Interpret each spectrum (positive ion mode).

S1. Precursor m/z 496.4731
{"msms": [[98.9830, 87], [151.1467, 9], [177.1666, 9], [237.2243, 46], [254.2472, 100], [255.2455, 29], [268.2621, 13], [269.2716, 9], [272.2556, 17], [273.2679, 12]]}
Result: Best ion formula, uncertain: C31H62NO3+. Some main peaks are unassigned, so the spectrum may be mixed. RT = 9.0 min

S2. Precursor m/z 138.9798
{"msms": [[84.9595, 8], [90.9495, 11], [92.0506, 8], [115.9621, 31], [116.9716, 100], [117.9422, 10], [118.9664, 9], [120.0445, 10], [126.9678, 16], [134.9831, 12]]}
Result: Likely inorganic or metal-containing ion. Estimated probability 0.80. RT = 12.8 min

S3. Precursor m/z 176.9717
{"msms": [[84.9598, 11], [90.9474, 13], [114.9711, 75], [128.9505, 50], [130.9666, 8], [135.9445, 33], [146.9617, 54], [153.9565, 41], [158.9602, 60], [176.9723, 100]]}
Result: Likely inorganic or metal-containing ion. Estimated probability 0.80. RT = 13.0 min

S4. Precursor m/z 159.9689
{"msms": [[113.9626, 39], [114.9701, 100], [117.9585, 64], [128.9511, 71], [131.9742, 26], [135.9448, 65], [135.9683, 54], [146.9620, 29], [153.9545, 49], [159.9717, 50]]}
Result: Likely inorganic or metal-containing ion. Estimated probability 0.80. RT = 12.7 min

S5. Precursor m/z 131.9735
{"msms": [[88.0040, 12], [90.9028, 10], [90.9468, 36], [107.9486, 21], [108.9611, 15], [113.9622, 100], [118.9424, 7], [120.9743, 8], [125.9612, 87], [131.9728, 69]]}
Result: Likely inorganic or metal-containing ion. Estimated probability 0.80. RT = 10.6 min

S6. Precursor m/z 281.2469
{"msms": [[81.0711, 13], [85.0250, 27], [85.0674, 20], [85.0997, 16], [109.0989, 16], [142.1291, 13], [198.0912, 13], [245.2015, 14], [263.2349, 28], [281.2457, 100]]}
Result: Best ion formula, uncertain: C18H33O2+. RT = 10.0 min

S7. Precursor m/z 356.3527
{"msms": [[83.0838, 10], [97.0982, 9], [135.1165, 10, "C10H15+"], [142.1272, 8], [207.1655, 8], [321.3142, 21, "C22H41O+ loss of H2O + NH3"], [331.8218, 8], [336.3008, 7], [338.3433, 100, "C22H44NO+ loss of H2O"], [339.3438, 15]]}
Result: C22H46NO2+; most likely C22H45NO2 as [M+H]+. No structure assigned. Estimated probability 0.77. RT = 11.9 min

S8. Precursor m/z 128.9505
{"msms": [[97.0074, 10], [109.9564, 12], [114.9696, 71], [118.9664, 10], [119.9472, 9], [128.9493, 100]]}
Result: C2H3Cl2O2+; most likely C2H2Cl2O2 as [M+H]+. No structure assigned. RT = 11.0 min

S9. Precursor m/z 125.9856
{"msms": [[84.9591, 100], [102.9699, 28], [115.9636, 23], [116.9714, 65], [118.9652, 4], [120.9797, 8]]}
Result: Likely inorganic or metal-containing ion. Estimated probability 0.80. RT = 10.3 min

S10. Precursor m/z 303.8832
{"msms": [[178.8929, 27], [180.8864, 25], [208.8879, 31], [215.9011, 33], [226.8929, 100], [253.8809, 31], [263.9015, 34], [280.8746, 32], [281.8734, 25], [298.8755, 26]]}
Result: Likely inorganic or metal-containing ion. A better scan would help confirm this. Estimated probability 0.65. RT = 13.0 min

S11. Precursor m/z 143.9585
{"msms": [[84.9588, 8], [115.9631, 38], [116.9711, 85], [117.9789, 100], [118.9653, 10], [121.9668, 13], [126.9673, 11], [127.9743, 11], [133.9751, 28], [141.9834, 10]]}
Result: Likely inorganic or metal-containing ion. Estimated probability 0.80. RT = 10.3 min

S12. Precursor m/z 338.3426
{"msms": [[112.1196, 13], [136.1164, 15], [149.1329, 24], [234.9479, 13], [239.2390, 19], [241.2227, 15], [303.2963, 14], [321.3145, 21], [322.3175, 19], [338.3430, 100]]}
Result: Best ion formula, uncertain: C22H44NO+. RT = 9.2 min

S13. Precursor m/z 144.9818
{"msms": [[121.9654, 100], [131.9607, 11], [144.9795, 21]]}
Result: Likely inorganic or metal-containing ion. Estimated probability 0.80. RT = 10.2 min

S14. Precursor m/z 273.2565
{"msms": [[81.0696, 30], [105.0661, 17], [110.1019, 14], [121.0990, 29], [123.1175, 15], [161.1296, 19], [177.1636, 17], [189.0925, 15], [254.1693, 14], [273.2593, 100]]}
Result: Best ion formula, uncertain: C20H33+. Possibly formed in the source. RT = 9.2 min

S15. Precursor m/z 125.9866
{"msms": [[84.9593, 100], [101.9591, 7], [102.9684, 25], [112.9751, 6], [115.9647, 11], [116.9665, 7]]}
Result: Reads as calcium adduct ion (CaC3H4NO2+). Estimated probability 0.65. RT = 10.8 min

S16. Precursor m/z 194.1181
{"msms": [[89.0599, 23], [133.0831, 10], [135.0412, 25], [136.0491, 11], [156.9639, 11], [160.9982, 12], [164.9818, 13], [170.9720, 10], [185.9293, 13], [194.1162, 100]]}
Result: Best ion formula, uncertain: C11H16NO2+. RT = 11.3 min

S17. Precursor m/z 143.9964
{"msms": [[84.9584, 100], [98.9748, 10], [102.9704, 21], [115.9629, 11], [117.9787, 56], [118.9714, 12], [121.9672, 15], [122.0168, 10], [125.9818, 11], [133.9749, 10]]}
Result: Likely inorganic or metal-containing ion. Estimated probability 0.80. RT = 12.8 min

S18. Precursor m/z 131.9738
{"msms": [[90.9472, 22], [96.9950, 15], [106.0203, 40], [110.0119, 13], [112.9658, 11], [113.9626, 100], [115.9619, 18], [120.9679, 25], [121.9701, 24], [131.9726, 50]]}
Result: Reads as iron adduct ion (FeC2H6NO2+). A better scan would help confirm this. Estimated probability 0.94. RT = 12.7 min

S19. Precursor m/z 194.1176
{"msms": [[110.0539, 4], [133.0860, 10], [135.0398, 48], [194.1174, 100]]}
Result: Ion formula C11H16NO2+; adduct and structure open. RT = 12.2 min

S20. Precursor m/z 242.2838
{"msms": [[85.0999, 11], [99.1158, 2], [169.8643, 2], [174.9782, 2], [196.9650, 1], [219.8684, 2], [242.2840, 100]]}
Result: Ion formula C16H36N+; adduct and structure open. A better scan would help confirm this. RT = 12.2 min

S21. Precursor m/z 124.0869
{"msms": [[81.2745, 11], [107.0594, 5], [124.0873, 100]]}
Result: Ion formula C6H10N3+; adduct and structure open. A better scan would help confirm this. RT = 11.9 min

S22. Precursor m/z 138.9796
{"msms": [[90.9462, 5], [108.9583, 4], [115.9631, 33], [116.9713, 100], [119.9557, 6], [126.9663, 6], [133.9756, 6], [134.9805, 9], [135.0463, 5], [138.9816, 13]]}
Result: Likely inorganic or metal-containing ion. Estimated probability 0.80. RT = 10.3 min

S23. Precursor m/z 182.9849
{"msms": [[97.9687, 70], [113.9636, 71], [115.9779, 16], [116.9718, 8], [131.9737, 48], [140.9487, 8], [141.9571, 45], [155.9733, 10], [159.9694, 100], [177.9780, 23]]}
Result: Likely inorganic or metal-containing ion. Estimated probability 0.80. RT = 12.7 min

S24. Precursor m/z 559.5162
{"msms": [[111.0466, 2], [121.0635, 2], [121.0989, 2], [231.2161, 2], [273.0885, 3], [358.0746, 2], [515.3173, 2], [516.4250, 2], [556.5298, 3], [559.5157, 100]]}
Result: Ion formula C34H68N2NaO2+; adduct and structure open. This ion alone may not settle the call. RT = 9.5 min

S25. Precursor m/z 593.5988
{"msms": [[282.2825, 3], [309.3268, 27, "C20H41N2+"], [310.3101, 100, "C20H40NO+"], [311.3138, 21], [312.3253, 3], [327.3360, 42, "C20H43N2O+"], [328.3372, 7], [593.5996, 72, "C38H77N2O2+ precursor"]]}
Result: [M+H]+ of C38H76N2O2; a weak lead is CCCCCCCCCCCCCCCCCC(=O)NCCNC(=O)CCCCCCCCCCCCCCCCC or something close to it. Class: Fatty Acyls. Estimated probability 0.59. RT = 9.9 min.
Possible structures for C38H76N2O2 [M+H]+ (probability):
  0.59 CCCCCCCCCCCCCCCCCC(=O)NCCNC(=O)CCCCCCCCCCCCCCCCC
  0.41 not listed

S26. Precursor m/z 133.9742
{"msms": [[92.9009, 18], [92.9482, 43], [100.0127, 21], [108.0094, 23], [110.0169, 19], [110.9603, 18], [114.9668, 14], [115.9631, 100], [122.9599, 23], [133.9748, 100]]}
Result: Likely inorganic or metal-containing ion. Estimated probability 0.80. RT = 12.8 min

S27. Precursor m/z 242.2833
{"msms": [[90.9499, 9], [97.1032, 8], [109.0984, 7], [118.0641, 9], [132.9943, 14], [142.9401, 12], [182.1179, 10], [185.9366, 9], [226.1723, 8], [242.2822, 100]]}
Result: Ion formula C16H36N+; adduct and structure open. A better scan would help confirm this. RT = 11.5 min

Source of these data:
Instrument: maXis
Run type: blank
Method: RP C18 LC-MS/MS positive, maXis qTOF
Project: AMG 500 antibiotics 09222016
